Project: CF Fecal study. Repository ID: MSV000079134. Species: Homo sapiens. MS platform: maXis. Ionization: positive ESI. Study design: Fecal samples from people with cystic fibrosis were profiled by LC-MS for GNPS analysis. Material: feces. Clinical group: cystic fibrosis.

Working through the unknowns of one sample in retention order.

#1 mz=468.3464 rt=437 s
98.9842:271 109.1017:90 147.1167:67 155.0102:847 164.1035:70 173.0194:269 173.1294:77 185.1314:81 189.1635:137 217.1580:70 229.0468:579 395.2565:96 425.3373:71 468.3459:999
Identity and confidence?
Low-mass fragments fit 147.1167 C11H15+, 109.1017 C8H13+.

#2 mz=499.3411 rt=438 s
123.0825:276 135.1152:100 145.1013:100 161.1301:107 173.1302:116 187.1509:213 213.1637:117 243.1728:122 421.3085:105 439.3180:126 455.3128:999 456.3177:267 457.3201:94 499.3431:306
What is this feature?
Precursor loses C2H4O2 to 439.3180. Low-mass fragments fit 145.1013 C11H13+.

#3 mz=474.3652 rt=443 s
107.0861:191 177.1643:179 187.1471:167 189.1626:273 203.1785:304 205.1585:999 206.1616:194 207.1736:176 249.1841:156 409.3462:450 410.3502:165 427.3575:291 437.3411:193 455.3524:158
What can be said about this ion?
Low-mass fragments fit 107.0861 C8H11+.

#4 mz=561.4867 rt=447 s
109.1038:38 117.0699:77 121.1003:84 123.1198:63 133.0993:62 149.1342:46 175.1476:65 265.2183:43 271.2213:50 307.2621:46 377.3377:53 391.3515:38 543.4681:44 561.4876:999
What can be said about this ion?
Best ion formula, uncertain: C36H65O4+.

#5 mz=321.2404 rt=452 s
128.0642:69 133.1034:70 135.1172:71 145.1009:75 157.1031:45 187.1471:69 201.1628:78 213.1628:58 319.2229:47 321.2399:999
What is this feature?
Best ion formula, uncertain: C18H34NaO3+. A better scan would help confirm this.

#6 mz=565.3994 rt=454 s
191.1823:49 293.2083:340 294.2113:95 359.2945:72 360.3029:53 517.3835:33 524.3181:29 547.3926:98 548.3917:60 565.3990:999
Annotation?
Candidate ion formulas, none certain: C28H58N2O7P+ 0.33.

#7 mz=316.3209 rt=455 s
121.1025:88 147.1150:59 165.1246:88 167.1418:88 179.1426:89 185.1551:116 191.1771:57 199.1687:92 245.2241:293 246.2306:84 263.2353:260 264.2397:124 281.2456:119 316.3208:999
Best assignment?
Best ion formula, uncertain: C19H42NO2+. This ion alone may not settle the call.

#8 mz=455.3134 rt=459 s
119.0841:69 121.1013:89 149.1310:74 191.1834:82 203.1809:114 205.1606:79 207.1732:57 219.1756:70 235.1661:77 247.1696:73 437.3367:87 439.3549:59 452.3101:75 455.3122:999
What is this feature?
Ion formula C27H44NaO4+; adduct and structure open. This ion alone may not settle the call.
